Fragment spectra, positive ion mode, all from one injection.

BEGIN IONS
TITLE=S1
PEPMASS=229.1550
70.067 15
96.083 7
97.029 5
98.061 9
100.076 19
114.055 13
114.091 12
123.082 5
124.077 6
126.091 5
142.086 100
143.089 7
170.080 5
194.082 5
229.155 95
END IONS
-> Tentatively Tmap, CC(C(=O)N1CCCC1C(=O)[O-])[N+](C)(C)C (C11H21N2O3, [M]+). (p = 0.64). Eluted at 21 s.
Ranked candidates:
- Tmap, CC(C(=O)N1CCCC1C(=O)[O-])[N+](C)(C)C as [M]+ (64%)
- C[N+](C)(C)CCC(=O)N1CCCC1C(=O)O as [M]+ (in silico) (3%)
- other (33%)

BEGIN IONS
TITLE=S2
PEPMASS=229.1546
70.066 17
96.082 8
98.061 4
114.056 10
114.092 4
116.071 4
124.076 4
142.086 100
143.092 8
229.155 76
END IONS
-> Tentatively Tmap, CC(C(=O)N1CCCC1C(=O)[O-])[N+](C)(C)C (C11H21N2O3, [M]+). (p = 0.67). Eluted at 23 s.
Ranked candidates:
- Tmap, CC(C(=O)N1CCCC1C(=O)[O-])[N+](C)(C)C as [M]+ (67%)
- C[N+](C)(C)CCC(=O)N1CCCC1C(=O)O as [M]+ (in silico) (3%)
- other (30%)

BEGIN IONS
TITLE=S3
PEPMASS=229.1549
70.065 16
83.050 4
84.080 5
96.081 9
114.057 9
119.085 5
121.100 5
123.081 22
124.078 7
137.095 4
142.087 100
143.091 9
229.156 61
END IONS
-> Tentatively Tmap, CC(C(=O)N1CCCC1C(=O)[O-])[N+](C)(C)C (C11H21N2O3, [M]+). (p = 0.58). Eluted at 25 s.
Ranked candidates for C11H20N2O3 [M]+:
- Tmap, CC(C(=O)N1CCCC1C(=O)[O-])[N+](C)(C)C (58%)
- other (42%)

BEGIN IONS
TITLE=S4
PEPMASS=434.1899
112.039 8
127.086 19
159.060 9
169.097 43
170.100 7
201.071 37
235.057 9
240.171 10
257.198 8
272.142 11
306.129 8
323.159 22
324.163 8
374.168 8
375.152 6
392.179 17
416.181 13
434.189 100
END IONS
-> Precursor loses H2O to 416.181, C2H2O to 392.179. Ion C17H32N5O4S2+, likely [M+H]+ of C17H31N5O4S2; structure open. A better scan would help confirm this. (p = 0.81). Eluted at 26 s.

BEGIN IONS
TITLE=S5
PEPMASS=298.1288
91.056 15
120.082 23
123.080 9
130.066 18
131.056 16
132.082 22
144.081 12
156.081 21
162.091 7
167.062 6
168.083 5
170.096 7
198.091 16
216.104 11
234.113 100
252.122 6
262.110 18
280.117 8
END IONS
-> Precursor loses CH2O2 + H2O to 234.113. Ion formula probably C14H20NO6+. This spectrum alone may not be enough to confirm it. (p = 0.72). Eluted at 36 s.
Ranked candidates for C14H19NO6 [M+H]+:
- O=C(O)C(Cc1ccccc1)NCC1(O)OCC(O)C1O (14%)
- O=C(O)C(Cc1ccccc1)NCC(=O)C(O)C(O)CO (6%)
- other (80%)

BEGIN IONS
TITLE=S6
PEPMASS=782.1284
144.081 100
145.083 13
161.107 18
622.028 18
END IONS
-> Small ions: 161.107 C10H13N2+, 144.081 C10H10N+. No confident formula. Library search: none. Eluted at 74 s.

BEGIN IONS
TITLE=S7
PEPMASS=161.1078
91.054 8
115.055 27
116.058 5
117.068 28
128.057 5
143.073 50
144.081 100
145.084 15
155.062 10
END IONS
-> Precursor loses NH3 to 144.081. Likely Tryptamine, NCCc1c[nH]c2ccccc12 (C10H12N2, [M+H]+). Likely class: Indoles and derivatives. (p = 0.83). Eluted at 75 s.
Ranked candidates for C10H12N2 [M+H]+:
- Tryptamine, NCCc1c[nH]c2ccccc12 (83%)
- other (17%)

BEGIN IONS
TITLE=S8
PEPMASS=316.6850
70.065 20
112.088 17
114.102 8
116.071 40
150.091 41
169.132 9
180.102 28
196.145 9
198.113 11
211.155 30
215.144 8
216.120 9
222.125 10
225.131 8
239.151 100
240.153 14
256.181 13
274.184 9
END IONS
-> Small ions: 116.071 C5H10NO2+, 112.088 C5H10N3+, 70.065 C4H8N+. Commonly read as 70.065 (proline immonium), though other structures fit. No confident formula. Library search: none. Eluted at 173 s.

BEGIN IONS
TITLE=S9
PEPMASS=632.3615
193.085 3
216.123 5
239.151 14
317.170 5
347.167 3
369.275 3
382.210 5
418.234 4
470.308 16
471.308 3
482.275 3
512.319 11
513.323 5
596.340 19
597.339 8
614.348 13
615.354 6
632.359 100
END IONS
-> Precursor loses 2 H2O to 596.340, C6H10O5 to 470.308. No confident formula. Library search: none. Eluted at 175 s.

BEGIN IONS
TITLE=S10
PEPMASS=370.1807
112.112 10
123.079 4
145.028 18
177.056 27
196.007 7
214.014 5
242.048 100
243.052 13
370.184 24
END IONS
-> Tentatively Amisulpride, CCN1CCCC1CNC(=O)c1cc(S(=O)(=O)CC)c(N)cc1OC (C17H27N3O4S, [M+H]+). Eluted at 204 s.

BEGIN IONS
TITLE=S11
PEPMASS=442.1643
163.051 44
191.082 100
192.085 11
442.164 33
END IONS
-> [M+H]+ of C22H24ClN5O3; a weak lead is O=c1[nH]c2cc(O)ccc2n1CCCN1CCC(n2c(=O)[nH]c3cc(Cl)ccc32)CC1 or something close to it. Likely class: Benzimidazoles. (p = 0.52). Eluted at 237 s.
Ranked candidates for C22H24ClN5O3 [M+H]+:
- O=c1[nH]c2cc(O)ccc2n1CCCN1CCC(n2c(=O)[nH]c3cc(Cl)ccc32)CC1 (39%)
- O=c1[nH]c2ccc(O)cc2n1CCCN1CCC(n2c(=O)[nH]c3cc(Cl)ccc32)CC1 (21%)
- O=c1[nH]c2cccc(O)c2n1CCCN1CCC(n2c(=O)[nH]c3cc(Cl)ccc32)CC1 (10%)
- other (30%)

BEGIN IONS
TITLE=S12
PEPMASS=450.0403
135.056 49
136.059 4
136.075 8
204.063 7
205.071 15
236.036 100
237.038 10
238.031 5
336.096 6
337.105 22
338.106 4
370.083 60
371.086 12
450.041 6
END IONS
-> Precursor loses SO3 to 370.083. [M+H]+ of C16H14F3N3O5S2; a weak lead is Cc1c(OCC(F)(F)F)ccnc1CSc1nc2ccc(OS(=O)(=O)O)cc2[nH]1 or something close to it. Likely class: Benzimidazoles. (p = 0.52). Eluted at 242 s.
Ranked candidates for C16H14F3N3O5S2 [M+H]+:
- Cc1c(OCC(F)(F)F)ccnc1CSc1nc2ccc(OS(=O)(=O)O)cc2[nH]1 (39%)
- Cc1c(OCC(F)(F)F)ccnc1CSc1nc2c(OS(=O)(=O)O)cccc2[nH]1 (29%)
- other (32%)

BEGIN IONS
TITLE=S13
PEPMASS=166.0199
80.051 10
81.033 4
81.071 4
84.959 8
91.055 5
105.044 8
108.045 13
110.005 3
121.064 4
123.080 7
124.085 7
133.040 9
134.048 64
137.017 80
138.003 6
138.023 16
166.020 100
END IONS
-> Small ions: 105.044 C6H5N2+, 91.055 C7H7+. No confident formula. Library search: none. Eluted at 248 s.

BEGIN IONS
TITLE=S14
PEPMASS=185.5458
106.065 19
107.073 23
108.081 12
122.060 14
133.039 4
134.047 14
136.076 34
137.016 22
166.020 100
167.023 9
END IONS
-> No confident formula. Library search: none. Eluted at 249 s.

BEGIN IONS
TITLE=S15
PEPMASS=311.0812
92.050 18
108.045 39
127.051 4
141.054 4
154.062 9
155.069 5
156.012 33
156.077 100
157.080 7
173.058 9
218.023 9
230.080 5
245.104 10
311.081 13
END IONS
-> Likely Sulfadimethoxine, COc1cc(NS(=O)(=O)c2ccc(N)cc2)nc(OC)n1 (C12H14N4O4S, [M+H]+). Likely class: Benzene and substituted derivatives. (p = 0.79). Eluted at 261 s.
Ranked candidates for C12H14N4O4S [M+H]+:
- Sulfadimethoxine, COc1cc(NS(=O)(=O)c2ccc(N)cc2)nc(OC)n1 (79%)
- sulphamoprine, COc1cc(OC)nc(NS(=O)(=O)c2ccc(N)cc2)n1 (9%)
- Sulfadoxine, COc1ncnc(NS(=O)(=O)c2ccc(N)cc2)c1OC (5%)
- other (7%)

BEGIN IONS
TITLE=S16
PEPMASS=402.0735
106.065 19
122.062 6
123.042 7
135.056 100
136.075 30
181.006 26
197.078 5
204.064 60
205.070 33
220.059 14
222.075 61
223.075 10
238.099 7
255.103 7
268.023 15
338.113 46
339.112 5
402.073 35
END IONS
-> Likely Cc1c(OCC(F)(F)F)ccnc1CS(=O)(=O)c1nc2ccc(O)cc2[nH]1 (C16H14F3N3O4S, [M+H]+). (p = 0.70). Eluted at 262 s.
Ranked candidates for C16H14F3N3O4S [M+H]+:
- Cc1c(OCC(F)(F)F)ccnc1CS(=O)(=O)c1nc2ccc(O)cc2[nH]1 (70%)
- Cc1c(OCC(F)(F)F)cc[n+]([O-])c1CS(=O)(=O)c1nc2ccccc2[nH]1 (4%)
- other (26%)

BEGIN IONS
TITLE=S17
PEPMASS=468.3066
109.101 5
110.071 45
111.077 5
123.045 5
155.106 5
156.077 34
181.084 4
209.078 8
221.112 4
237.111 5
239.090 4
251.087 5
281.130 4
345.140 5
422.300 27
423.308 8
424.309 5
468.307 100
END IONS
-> Ion C24H42N3O6+, likely [M+H]+ of C24H41N3O6; structure open. A better scan would help confirm this. (p = 0.71). Eluted at 276 s.

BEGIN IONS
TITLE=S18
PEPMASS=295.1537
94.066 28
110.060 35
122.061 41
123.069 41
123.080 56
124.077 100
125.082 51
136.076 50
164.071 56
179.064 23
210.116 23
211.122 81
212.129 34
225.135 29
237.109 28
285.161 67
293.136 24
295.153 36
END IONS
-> Ion formula probably C16H23O5+. This spectrum alone may not be enough to confirm it. Some main peaks are unassigned, so the spectrum may be mixed. Eluted at 283 s.

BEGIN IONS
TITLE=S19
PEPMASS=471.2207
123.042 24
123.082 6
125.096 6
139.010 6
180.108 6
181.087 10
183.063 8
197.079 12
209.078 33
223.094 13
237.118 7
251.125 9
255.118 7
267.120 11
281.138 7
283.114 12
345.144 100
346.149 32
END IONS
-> Small ions: 125.096 C8H13O+. No confident formula. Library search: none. Eluted at 288 s.

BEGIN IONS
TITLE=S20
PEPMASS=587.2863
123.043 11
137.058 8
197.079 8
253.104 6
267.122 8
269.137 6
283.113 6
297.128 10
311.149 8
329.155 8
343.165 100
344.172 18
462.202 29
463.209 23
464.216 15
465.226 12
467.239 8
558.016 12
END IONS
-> Ion C33H39N4O6+, likely [M+H]+ of C33H38N4O6; structure open. Likely class: Tetrapyrroles and derivatives. A better scan would help confirm this. (p = 0.91). Eluted at 293 s.
Ranked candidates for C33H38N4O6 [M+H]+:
- C=CC1=C(C)C(Cc2[nH]c(C=c3[nH]c(=CC4=NC(=O)C(C)C4=CC)c(C)c3CCC(=O)O)c(CCC(=O)O)c2C)NC1=O (30%)
- other (70%)

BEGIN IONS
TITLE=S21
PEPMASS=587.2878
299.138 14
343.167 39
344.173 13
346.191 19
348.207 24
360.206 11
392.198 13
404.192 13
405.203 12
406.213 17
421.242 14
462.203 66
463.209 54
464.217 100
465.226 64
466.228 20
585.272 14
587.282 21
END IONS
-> Ion C33H39N4O6+, likely [M+H]+ of C33H38N4O6; structure open. Likely class: Tetrapyrroles and derivatives. (p = 0.94). Eluted at 313 s.
Ranked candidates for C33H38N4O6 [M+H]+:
- C=CC1=C(C)C(Cc2[nH]c(C=c3[nH]c(=CC4=NC(=O)C(C)C4=CC)c(C)c3CCC(=O)O)c(CCC(=O)O)c2C)NC1=O (30%)
- other (70%)

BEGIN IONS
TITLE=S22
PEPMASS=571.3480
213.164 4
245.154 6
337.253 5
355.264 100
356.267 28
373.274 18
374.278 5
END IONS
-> Composition C30H51O10+; not identified further. Some main peaks are unassigned, so the spectrum may be mixed. Eluted at 318 s.

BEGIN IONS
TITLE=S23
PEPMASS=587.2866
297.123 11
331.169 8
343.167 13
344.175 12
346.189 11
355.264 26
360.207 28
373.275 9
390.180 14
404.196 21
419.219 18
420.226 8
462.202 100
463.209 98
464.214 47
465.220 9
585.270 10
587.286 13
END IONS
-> Ion C33H39N4O6+, likely [M+H]+ of C33H38N4O6; structure open. Likely class: Tetrapyrroles and derivatives. (p = 0.89). Eluted at 319 s.
Ranked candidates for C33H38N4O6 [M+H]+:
- C=CC1=C(C)C(=O)NC1=CC1=NC(=Cc2[nH]c(CC3NC(=O)C(CC)=C3C)c(C)c2CCC(=O)O)C(CCC(=O)O)=C1C (in silico) (12%)
- other (88%)

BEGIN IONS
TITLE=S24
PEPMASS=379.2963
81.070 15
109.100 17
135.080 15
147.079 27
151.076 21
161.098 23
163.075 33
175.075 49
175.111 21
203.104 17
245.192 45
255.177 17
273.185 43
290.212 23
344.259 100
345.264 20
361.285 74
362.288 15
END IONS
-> Precursor loses H2O + NH3 to 344.259. Ion formula probably C22H39N2O3+. (p = 0.54). Eluted at 322 s.

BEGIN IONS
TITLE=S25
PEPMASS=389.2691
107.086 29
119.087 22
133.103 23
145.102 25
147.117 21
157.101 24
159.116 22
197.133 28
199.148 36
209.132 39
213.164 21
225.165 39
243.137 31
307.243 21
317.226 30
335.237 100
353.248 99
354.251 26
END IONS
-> Precursor loses 2 H2O to 353.248, 3 H2O to 335.237. Likely 7-Ketodeoxycholic acid, CC(CCC(=O)O)C1CCC2C3C(=O)CC4CC(O)CCC4(C)C3CC(O)C12C (C24H38O5, [M+H-H2O]+). Likely class: Steroids and steroid derivatives. (p = 0.73). Eluted at 325 s.
Ranked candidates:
- 7-Ketodeoxycholic acid, CC(CCC(=O)O)C1CCC2C3C(=O)CC4CC(O)CCC4(C)C3CC(O)C12C as [M+H-H2O]+ (73%)
- 9(11),(5beta)-Cholenic acid-3alpha-ol-12-one, CC(CCC(=O)O)C1CCC2C3CCC4CC(O)CCC4(C)C3=CC(=O)C12C as [M+H]+ (4%)
- other (23%)

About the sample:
Species named by the depositors: Homo sapiens
Mass spectrometer: maXis
Study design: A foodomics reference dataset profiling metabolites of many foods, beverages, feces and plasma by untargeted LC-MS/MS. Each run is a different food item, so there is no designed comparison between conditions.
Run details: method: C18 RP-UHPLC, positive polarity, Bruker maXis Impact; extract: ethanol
Project: CIAO C18-LC-MS/MS Positive Polarity
Accession: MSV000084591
